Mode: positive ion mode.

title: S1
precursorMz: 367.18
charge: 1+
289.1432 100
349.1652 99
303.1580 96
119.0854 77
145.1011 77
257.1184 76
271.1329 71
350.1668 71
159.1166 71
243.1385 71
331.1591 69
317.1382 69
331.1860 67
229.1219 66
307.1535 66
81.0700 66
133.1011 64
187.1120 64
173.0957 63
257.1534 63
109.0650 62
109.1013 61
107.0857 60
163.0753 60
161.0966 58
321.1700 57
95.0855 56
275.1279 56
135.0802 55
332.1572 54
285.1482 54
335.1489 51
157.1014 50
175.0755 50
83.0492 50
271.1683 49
Probably not a sample metabolite as such: calcium adduct ion, CaC18H31O5+. Estimated probability 0.52. RT 7.1 min.

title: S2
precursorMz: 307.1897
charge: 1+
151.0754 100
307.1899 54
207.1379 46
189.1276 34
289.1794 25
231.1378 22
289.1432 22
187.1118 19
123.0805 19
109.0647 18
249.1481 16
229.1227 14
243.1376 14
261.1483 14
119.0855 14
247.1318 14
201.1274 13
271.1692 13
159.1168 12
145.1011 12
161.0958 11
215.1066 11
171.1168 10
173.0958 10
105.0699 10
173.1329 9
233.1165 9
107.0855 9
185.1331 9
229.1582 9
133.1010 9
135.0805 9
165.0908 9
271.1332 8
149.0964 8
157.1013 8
By mass alone: 173.1329 C13H17+, 171.1168 C13H15+, 161.0958 C11H13O+, 159.1168 C12H15+, 157.1013 C12H13+, 151.0754 C9H11O2+, 149.0964 C10H13O+, 145.1011 C11H13+, 135.0805 C9H11O+, 133.1010 C10H13+, 123.0805 C8H11O+, 119.0855 C9H11+, 109.0647 C7H9O+, 107.0855 C8H11+, 105.0699 C8H9+. No confident formula. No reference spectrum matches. RT 7.1 min.

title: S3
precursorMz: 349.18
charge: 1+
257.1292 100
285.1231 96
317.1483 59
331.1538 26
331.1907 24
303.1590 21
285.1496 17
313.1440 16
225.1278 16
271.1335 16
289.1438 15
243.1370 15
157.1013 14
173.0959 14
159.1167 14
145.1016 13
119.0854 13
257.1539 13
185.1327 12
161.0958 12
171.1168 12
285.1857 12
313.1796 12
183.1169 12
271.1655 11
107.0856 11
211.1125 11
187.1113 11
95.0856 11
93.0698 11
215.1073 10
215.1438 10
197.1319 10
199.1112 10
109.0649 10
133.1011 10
Probably not a sample metabolite as such: calcium adduct ion, CaC17H29N2O3+. Estimated probability 0.54. RT 7.0 min.

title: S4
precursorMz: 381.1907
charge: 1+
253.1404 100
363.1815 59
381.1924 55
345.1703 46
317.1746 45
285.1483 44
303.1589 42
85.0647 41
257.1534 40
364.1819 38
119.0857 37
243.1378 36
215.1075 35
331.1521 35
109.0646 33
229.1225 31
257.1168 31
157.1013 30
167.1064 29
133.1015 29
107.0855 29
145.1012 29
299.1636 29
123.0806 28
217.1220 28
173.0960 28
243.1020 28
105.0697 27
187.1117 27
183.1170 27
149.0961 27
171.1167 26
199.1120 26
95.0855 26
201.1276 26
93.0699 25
By mass alone: 171.1167 C13H15+, 157.1013 C12H13+, 149.0961 C10H13O+, 145.1012 C11H13+, 133.1015 C10H13+, 123.0806 C8H11O+, 119.0857 C9H11+, 109.0646 C7H9O+, 107.0855 C8H11+, 105.0697 C8H9+, 95.0855 C7H11+, 93.0699 C7H9+, 85.0647 C5H9O+. No confident formula. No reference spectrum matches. RT 7.1 min.

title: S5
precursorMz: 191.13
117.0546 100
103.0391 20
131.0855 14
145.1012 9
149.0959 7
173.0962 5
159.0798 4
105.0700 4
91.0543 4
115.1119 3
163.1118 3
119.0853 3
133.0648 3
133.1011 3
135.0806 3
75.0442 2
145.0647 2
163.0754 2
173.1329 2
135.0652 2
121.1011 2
By mass alone: 149.0959 C10H13O+, 145.1012 C11H13+, 131.0855 C10H11+. No confident formula. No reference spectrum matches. RT 6.9 min.

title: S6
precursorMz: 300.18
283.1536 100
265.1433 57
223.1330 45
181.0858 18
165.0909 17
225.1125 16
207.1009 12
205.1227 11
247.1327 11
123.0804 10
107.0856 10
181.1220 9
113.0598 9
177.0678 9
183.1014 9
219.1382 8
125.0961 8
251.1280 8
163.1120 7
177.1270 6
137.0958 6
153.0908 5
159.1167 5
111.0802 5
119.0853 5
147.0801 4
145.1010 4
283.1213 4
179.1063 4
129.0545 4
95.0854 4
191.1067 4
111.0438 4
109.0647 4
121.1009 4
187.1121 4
By mass alone: 163.1120 C11H15O+, 137.0958 C9H13O+, 125.0961 C8H13O+, 123.0804 C8H11O+, 113.0598 C6H9O2+, 107.0856 C8H11+. No confident formula. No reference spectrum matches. RT 6.8 min.

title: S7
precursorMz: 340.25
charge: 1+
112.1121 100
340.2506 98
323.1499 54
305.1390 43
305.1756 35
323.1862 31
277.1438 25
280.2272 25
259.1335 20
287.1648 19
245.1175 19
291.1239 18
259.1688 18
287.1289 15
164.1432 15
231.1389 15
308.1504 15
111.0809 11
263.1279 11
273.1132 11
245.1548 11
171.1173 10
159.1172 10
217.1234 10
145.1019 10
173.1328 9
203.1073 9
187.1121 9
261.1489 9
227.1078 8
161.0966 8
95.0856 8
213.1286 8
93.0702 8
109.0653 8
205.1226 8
By mass alone: 164.1432 C11H18N+, 112.1121 C7H14N+, 111.0809 C7H11O+, 109.0653 C7H9O+, 95.0856 C7H11+, 93.0702 C7H9+. No confident formula. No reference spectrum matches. RT 6.9 min.

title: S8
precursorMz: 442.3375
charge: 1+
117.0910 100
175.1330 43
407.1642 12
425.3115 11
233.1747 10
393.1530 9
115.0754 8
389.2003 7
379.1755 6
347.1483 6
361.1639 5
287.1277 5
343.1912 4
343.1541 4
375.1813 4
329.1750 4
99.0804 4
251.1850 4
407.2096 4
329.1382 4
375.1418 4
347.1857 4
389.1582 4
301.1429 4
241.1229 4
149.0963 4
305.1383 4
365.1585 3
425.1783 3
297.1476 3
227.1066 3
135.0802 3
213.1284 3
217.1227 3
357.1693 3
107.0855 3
By mass alone: 117.0910 C6H13O2+, 115.0754 C6H11O2+. No confident formula. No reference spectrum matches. RT 7.0 min.

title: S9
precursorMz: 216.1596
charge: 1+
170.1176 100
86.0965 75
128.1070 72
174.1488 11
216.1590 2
By mass alone: 174.1488 C9H20NO2+, 170.1176 C9H16NO2+, 128.1070 C7H14NO+, 86.0965 C5H12N+. Commonly read as 86.0965 (leucine or isoleucine immonium), though other structures fit. No confident formula. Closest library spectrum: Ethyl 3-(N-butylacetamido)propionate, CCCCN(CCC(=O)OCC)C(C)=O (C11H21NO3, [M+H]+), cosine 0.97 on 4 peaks; too weak to name it. RT 6.9 min.

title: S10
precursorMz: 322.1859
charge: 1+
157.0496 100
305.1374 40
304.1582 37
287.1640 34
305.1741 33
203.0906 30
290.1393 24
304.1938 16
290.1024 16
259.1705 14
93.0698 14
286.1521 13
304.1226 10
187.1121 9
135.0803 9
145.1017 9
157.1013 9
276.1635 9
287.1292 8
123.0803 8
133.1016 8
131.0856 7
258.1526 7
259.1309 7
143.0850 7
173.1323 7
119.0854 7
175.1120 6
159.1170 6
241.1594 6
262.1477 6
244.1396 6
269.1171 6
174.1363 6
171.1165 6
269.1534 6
By mass alone: 145.1017 C11H13+, 133.1016 C10H13+, 119.0854 C9H11+, 93.0698 C7H9+. No confident formula. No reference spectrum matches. RT 6.8 min.

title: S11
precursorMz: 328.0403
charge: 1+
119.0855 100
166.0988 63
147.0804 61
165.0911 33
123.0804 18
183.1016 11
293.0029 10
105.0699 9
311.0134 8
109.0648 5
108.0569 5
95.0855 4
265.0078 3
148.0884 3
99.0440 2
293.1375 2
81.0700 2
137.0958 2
By mass alone: 123.0804 C8H11O+, 119.0855 C9H11+, 109.0648 C7H9O+, 105.0699 C8H9+. No confident formula. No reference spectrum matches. RT 6.9 min.

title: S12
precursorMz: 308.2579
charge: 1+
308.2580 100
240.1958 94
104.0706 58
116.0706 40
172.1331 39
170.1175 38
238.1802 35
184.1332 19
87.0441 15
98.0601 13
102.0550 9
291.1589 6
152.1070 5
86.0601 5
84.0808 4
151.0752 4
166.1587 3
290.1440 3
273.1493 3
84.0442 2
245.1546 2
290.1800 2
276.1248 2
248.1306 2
By mass alone: 172.1331 C9H18NO2+, 170.1175 C9H16NO2+, 152.1070 C9H14NO+, 116.0706 C5H10NO2+, 104.0706 C4H10NO2+, 102.0550 C4H8NO2+, 98.0601 C5H8NO+, 87.0441 C4H7O2+, 86.0601 C4H8NO+. No confident formula. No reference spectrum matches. RT 7.0 min.

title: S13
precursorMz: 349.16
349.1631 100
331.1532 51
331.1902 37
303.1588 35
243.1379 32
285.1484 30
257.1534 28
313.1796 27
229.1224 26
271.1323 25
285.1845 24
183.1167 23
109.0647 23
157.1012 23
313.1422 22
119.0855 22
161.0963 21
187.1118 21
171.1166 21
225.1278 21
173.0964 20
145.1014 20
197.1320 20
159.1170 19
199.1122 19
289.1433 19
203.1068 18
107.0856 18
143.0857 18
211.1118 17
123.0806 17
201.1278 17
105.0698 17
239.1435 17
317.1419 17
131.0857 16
Probably not a sample metabolite as such: calcium adduct ion, CaC14H31NO4S+. Estimated probability 0.60. RT 7.1 min.

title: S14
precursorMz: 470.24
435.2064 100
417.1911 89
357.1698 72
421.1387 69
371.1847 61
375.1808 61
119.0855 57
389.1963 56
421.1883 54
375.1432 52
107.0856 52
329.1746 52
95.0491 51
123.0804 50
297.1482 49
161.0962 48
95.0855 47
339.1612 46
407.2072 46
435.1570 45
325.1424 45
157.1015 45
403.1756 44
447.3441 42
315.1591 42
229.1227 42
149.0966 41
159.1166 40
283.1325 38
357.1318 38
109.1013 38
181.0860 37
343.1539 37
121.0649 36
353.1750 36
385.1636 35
By mass alone: 159.1166 C12H15+, 157.1015 C12H13+, 149.0966 C10H13O+, 123.0804 C8H11O+, 121.0649 C8H9O+, 119.0855 C9H11+, 109.1013 C8H13+, 107.0856 C8H11+, 95.0855 C7H11+, 95.0491 C6H7O+. No confident formula. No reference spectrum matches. RT 7.0 min.

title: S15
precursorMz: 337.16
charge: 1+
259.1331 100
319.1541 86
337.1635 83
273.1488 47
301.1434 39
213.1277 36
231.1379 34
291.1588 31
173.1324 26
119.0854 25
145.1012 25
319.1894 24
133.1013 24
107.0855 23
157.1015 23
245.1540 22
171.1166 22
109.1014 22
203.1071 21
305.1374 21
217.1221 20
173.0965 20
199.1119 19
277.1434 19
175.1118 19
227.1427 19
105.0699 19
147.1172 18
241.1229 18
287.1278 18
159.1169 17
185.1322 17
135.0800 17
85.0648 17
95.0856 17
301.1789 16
Probably not a sample metabolite as such: calcium adduct ion, CaC13H31NO4S+. Estimated probability 0.57. RT 7.0 min.

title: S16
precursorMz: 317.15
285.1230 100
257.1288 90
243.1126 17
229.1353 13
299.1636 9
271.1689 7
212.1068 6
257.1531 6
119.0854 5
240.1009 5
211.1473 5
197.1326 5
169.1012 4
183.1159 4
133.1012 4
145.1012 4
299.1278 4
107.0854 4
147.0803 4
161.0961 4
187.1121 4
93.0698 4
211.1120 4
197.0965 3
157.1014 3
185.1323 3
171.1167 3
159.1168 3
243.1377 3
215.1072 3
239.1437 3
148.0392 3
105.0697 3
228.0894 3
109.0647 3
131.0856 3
By mass alone: 119.0854 C9H11+. No confident formula. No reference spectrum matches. RT 7.0 min.

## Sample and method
Source given for the study: environmental samples
Acquired on: Q Exactive
Run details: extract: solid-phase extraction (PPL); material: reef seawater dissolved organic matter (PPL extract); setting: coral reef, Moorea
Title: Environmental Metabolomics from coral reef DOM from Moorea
